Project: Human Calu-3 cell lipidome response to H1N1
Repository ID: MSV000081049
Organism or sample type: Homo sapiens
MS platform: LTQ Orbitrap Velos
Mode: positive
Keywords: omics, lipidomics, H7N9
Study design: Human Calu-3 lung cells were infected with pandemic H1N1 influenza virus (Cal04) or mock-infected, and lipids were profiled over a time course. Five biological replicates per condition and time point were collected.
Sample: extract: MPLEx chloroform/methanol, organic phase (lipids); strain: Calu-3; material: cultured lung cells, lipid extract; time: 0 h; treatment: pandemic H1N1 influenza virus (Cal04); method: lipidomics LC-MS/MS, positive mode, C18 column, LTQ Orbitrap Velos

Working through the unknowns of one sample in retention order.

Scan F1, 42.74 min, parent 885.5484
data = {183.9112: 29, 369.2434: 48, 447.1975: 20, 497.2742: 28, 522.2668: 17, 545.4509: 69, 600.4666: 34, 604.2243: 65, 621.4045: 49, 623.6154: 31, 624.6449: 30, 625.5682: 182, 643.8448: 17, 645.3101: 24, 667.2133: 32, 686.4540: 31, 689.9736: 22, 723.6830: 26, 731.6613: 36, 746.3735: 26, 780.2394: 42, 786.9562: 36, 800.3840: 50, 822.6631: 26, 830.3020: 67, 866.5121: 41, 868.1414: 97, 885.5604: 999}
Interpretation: Tentative composition C45H83NaO13P+. A better scan would help confirm this.

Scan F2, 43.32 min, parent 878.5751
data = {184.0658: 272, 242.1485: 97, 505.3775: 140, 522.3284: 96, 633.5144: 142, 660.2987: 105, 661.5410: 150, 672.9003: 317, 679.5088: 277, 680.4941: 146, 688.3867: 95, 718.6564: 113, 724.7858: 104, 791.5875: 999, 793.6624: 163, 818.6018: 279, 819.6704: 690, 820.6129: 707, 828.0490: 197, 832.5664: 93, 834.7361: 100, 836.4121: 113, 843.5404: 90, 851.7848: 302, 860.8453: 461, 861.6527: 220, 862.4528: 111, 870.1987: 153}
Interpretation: Tentative composition C45H85NO13P+.

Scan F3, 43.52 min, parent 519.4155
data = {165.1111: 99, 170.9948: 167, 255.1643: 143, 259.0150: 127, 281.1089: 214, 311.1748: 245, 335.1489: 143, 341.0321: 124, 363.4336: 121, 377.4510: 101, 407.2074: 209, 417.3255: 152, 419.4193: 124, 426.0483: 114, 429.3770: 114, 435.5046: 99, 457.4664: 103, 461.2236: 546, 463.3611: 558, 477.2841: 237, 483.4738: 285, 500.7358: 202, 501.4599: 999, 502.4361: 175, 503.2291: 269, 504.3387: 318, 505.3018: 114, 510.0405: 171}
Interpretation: Tentative composition C31H55N2O4+. A better scan would help confirm this.

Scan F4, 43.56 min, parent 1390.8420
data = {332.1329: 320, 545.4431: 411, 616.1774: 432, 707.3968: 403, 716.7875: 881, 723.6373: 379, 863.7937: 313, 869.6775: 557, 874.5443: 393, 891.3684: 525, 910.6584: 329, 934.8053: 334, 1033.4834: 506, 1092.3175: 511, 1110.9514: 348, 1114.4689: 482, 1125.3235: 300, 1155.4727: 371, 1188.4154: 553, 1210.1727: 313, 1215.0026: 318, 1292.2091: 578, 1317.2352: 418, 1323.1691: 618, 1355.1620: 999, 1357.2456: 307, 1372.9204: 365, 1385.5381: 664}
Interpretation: Tentative composition C66H124N3O27+. Another ion of the same compound would help confirm this. Some main peaks are unassigned, so the spectrum may be mixed.

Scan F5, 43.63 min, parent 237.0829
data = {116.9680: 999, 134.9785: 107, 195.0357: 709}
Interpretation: Likely calcium adduct ion: CaC8H21O3S+.

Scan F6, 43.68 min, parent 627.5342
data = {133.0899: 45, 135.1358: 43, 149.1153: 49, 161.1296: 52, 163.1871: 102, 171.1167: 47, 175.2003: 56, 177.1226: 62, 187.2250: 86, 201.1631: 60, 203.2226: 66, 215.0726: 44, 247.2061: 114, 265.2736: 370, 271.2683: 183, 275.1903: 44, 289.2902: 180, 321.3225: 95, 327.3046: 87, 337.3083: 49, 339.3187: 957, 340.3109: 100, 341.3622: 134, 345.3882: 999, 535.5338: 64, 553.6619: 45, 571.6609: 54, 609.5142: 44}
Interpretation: Tentative composition C41H71O4+. Some main peaks are unassigned, so the spectrum may be mixed.

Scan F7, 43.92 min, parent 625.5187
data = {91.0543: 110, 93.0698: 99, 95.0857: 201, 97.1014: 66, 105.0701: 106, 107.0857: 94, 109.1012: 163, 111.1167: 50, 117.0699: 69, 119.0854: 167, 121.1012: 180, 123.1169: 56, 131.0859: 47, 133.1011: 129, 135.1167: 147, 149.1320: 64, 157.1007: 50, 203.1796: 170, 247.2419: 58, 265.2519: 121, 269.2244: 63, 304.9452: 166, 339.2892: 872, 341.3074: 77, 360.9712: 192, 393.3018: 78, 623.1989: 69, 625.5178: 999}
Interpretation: Likely formula C41H70O5 ([M+H-H2O]+, ion C41H69O4+).
Assigned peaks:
- 91.0543 = C7H7+
- 93.0698 = C7H9+
- 95.0857 = C7H11+
- 97.1014 = C7H13+
- 105.0701 = C8H9+
- 107.0857 = C8H11+
- 109.1012 = C8H13+
- 111.1167 = C8H15+
- 117.0699 = C9H9+
- 119.0854 = C9H11+
- 121.1012 = C9H13+
- 123.1169 = C9H15+
- 131.0859 = C10H11+
- 133.1011 = C10H13+
- 135.1167 = C10H15+
- 149.1320 = C11H17+
- 157.1007 = C12H13+
- 203.1796 = C15H23+
- 247.2419 = C18H31+
- 265.2519 = C18H33O+
- 339.2892 = C21H39O3+
- 625.5178 = C41H69O4+ precursor

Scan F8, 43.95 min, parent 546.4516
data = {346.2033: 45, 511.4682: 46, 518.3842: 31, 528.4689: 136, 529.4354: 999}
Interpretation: Tentative composition C34H60NO4+. A better scan would help confirm this. Some main peaks are unassigned, so the spectrum may be mixed.
